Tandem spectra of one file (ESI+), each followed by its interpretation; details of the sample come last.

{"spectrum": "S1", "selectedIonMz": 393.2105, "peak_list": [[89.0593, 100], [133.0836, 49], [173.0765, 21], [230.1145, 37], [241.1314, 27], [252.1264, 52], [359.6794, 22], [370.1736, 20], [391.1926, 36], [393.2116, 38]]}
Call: By mass alone: 89.0593 C4H9O2+. Possible markers: 89.0593 (polyethylene glycol unit). Elutes at 188 s.

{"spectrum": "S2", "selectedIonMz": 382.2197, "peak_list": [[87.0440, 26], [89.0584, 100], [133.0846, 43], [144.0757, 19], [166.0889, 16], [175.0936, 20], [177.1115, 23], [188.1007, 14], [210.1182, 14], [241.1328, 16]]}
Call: Best ion formula, uncertain: C20H32NO6+. This scan alone may not settle the call. (p = 0.81). Elutes at 188 s.
Peaks:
  177.1115 = C8H17O4+
  175.0936 = C8H15O4+
  133.0846 = C6H13O3+
  89.0584 = C4H9O2+
  87.0440 = C4H7O2+

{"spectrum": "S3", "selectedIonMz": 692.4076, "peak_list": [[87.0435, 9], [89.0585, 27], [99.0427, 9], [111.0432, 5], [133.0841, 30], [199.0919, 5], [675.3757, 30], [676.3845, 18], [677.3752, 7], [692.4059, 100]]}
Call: Neutral losses: NH3 to 675.3757. By mass alone: 89.0585 C4H9O2+, 87.0435 C4H7O2+. Possible markers: 89.0585 (polyethylene glycol unit). Elutes at 180 s.

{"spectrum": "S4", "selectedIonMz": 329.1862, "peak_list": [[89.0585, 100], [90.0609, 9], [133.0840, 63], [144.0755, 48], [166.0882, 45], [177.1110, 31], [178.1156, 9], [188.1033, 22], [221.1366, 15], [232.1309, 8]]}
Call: Best ion formula, uncertain: C19H25N2O3+. This scan alone may not settle the call. (p = 0.80). Elutes at 183 s.
Peaks:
  232.1309 = C14H18NO2+

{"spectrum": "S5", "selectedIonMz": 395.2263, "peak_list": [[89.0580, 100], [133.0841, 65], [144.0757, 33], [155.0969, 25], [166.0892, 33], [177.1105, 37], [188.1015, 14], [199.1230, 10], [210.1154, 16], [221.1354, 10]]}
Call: By mass alone: 89.0580 C4H9O2+. Possible markers: 89.0580 (polyethylene glycol unit). Elutes at 194 s.

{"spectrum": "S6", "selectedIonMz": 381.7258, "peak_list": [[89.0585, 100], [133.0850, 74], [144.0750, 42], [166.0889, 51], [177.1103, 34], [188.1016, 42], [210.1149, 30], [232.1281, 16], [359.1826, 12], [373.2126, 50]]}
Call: By mass alone: 89.0585 C4H9O2+. Possible markers: 89.0585 (polyethylene glycol unit). Elutes at 190 s.

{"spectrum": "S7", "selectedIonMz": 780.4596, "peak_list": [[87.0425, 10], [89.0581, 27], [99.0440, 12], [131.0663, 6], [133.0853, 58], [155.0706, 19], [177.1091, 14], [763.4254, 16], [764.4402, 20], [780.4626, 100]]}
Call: Neutral losses: NH3 to 763.4254. By mass alone: 133.0853 C6H13O3+, 99.0440 C5H7O2+, 89.0581 C4H9O2+, 87.0425 C4H7O2+. Possible markers: 133.0853 (polyethylene glycol unit), 89.0581 (polyethylene glycol unit). Elutes at 188 s.

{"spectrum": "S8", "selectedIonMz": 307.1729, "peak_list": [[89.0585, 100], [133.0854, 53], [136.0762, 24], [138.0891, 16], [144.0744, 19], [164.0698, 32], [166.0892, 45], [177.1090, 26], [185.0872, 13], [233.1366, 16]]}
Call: By mass alone: 144.0744 C5H10N3O2+, 133.0854 C6H13O3+, 89.0585 C4H9O2+. Possible markers: 133.0854 (polyethylene glycol unit), 89.0585 (polyethylene glycol unit). Elutes at 178 s.

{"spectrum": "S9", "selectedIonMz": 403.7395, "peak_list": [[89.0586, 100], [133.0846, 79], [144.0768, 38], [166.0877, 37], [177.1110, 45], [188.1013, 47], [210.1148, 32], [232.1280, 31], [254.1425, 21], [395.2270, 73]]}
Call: By mass alone: 89.0586 C4H9O2+. Possible markers: 89.0586 (polyethylene glycol unit). Elutes at 193 s.

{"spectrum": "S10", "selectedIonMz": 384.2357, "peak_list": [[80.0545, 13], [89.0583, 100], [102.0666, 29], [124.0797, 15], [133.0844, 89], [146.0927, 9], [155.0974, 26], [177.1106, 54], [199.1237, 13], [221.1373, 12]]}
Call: Best ion formula, uncertain: C20H34NO6+. This scan alone may not settle the call. (p = 0.87). Elutes at 192 s.
Peaks:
  221.1373 = C10H21O5+
  177.1106 = C8H17O4+
  133.0844 = C6H13O3+
  89.0583 = C4H9O2+

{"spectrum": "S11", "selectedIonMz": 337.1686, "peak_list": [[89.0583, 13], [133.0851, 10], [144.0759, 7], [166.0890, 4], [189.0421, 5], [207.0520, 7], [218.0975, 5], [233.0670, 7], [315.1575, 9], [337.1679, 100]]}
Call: By mass alone: 133.0851 C6H13O3+, 89.0583 C4H9O2+. Possible markers: 133.0851 (polyethylene glycol unit), 89.0583 (polyethylene glycol unit). Elutes at 182 s.

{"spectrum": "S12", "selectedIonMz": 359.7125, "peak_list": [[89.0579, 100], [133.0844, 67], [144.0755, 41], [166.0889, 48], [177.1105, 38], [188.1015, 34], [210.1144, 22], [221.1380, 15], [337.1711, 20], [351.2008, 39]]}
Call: By mass alone: 89.0579 C4H9O2+. Possible markers: 89.0579 (polyethylene glycol unit). Elutes at 185 s.

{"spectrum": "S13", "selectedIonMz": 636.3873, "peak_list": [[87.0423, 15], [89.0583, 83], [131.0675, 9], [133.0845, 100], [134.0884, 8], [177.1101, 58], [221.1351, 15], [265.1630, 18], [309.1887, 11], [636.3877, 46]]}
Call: By mass alone: 89.0583 C4H9O2+, 87.0423 C4H7O2+. Possible markers: 89.0583 (polyethylene glycol unit). Elutes at 184 s.

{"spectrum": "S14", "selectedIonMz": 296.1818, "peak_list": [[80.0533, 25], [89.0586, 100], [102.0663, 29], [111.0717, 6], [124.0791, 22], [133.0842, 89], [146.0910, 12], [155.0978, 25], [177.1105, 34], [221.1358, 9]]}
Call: Best ion formula, uncertain: C16H26NO4+. This scan alone may not settle the call. (p = 0.73). Elutes at 177 s.

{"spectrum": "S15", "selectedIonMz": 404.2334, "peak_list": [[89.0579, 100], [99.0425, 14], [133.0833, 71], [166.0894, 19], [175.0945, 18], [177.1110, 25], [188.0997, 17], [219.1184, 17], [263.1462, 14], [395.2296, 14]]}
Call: By mass alone: 89.0579 C4H9O2+. Possible markers: 89.0579 (polyethylene glycol unit). Elutes at 191 s.

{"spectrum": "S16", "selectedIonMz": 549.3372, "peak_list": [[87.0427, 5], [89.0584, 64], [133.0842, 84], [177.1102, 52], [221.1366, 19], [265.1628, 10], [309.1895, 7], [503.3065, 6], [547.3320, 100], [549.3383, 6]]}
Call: By mass alone: 89.0584 C4H9O2+, 87.0427 C4H7O2+. Possible markers: 89.0584 (polyethylene glycol unit). Elutes at 173 s.

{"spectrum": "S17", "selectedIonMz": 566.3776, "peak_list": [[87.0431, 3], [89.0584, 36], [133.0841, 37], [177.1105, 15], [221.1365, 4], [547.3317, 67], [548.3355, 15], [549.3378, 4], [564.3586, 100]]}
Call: By mass alone: 89.0584 C4H9O2+. Possible markers: 89.0584 (polyethylene glycol unit). Tentative formulas, best first: C30H52N3O7+ 0.15. Elutes at 174 s.

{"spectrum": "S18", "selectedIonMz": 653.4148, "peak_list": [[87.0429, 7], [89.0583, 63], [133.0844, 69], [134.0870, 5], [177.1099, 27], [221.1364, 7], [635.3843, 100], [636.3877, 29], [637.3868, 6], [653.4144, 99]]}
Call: By mass alone: 89.0583 C4H9O2+, 87.0429 C4H7O2+. Possible markers: 89.0583 (polyethylene glycol unit). Tentative formulas, best first: C31H61N2O12+ 0.08. Elutes at 183 s.

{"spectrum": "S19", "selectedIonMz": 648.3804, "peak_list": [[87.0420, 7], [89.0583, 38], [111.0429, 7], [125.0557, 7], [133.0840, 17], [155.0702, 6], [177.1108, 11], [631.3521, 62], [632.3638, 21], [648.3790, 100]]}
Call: Likely formula C28H54O15 ([M+NH4]+, ion C28H58NO15+). This scan alone may not settle the call. (p = 0.82). Elutes at 176 s.
Chance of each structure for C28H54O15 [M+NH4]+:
  OCCOCCOCCOCCOCCOCCOC1COC2C(OCCOCCOCCOCCOCCO)COC12 (in silico): 0.07
  O=C(O)CCCCC(=O)OCCOCCOCCOCCOCCOCCOCCOCCOCCOCCOCCO: 0.04
  something else: 0.89
Peaks:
  648.3790 = precursor
  631.3521 = C28H55O15+
  177.1108 = C8H17O4+
  133.0840 = C6H13O3+
  111.0429 = C6H7O2+
  89.0583 = C4H9O2+
  87.0420 = C4H7O2+

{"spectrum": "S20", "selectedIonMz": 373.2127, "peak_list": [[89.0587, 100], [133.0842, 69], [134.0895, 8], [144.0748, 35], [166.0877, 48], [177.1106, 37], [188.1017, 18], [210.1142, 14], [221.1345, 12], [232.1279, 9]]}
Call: Probably not a sample metabolite as such: magnesium adduct ion, MgC11H33N4O8+. (p = 0.58). Elutes at 190 s.

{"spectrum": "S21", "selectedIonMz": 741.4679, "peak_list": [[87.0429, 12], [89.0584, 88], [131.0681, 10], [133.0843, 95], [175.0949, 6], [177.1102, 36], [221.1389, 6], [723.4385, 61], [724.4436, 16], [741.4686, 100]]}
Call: By mass alone: 89.0584 C4H9O2+, 87.0429 C4H7O2+. Possible markers: 89.0584 (polyethylene glycol unit). Elutes at 190 s.

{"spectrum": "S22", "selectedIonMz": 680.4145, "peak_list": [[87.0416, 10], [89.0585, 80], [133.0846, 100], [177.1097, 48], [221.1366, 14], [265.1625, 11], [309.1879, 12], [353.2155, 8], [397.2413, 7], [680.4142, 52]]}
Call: [M+H]+ of C30H62O16; best candidate, uncertain: HO-PEG15-OH, OCCOCCOCCOCCOCCOCCOCCOCCOCCOCCOCCOCCOCCOCCOCCO. The selected precursor is its M+1 isotope peak. (p = 0.59). Elutes at 185 s.

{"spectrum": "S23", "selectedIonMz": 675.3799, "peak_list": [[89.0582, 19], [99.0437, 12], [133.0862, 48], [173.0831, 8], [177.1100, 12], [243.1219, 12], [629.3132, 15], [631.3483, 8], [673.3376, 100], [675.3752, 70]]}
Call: Best ion formula, uncertain: C30H59O16+. This scan alone may not settle the call. Elutes at 180 s.

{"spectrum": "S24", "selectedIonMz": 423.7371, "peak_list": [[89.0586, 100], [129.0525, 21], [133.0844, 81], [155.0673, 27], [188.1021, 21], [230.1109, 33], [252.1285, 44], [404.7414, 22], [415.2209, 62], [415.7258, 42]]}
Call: By mass alone: 89.0586 C4H9O2+. Possible markers: 89.0586 (polyethylene glycol unit). Elutes at 191 s.

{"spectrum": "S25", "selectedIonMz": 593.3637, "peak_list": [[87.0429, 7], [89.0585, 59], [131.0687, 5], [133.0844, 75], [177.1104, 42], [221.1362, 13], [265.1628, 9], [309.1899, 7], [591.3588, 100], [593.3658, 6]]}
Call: By mass alone: 89.0585 C4H9O2+, 87.0429 C4H7O2+. Possible markers: 89.0585 (polyethylene glycol unit). Elutes at 178 s.

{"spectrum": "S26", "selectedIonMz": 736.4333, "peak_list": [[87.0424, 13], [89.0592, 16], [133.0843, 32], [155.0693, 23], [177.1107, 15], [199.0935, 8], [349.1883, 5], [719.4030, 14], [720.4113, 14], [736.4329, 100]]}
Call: Neutral losses: NH3 to 719.4030. By mass alone: 155.0693 C8H11O3+, 89.0592 C4H9O2+, 87.0424 C4H7O2+. Possible markers: 89.0592 (polyethylene glycol unit). Elutes at 185 s.

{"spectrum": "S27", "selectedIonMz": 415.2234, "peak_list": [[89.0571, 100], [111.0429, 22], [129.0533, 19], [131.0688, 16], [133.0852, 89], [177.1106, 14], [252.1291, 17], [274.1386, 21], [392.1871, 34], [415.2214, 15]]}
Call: By mass alone: 133.0852 C6H13O3+. Possible markers: 133.0852 (polyethylene glycol unit). Elutes at 191 s.

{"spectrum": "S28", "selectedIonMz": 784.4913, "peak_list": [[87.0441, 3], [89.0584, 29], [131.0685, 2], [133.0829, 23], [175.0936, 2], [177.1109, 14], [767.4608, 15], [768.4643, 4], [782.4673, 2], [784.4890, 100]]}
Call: Neutral losses: NH3 to 767.4608. By mass alone: 89.0584 C4H9O2+, 87.0441 C4H7O2+. Possible markers: 89.0584 (polyethylene glycol unit). Elutes at 194 s.

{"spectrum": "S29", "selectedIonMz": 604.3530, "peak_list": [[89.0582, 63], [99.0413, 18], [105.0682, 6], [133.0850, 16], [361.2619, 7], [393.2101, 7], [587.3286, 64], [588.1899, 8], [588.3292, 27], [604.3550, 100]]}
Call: By mass alone: 89.0582 C4H9O2+. Possible markers: 89.0582 (polyethylene glycol unit). Elutes at 171 s.

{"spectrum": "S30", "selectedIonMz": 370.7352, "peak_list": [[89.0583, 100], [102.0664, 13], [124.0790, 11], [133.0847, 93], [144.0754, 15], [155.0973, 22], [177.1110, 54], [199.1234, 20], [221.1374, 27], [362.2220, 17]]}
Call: By mass alone: 89.0583 C4H9O2+. Possible markers: 89.0583 (polyethylene glycol unit). Elutes at 189 s.

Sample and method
Organism: Homo sapiens
MS platform: maXis
Study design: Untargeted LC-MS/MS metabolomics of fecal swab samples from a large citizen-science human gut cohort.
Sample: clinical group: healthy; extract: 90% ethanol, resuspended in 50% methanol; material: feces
Data set: AmericanGut3K dataset
Tags: Fecal
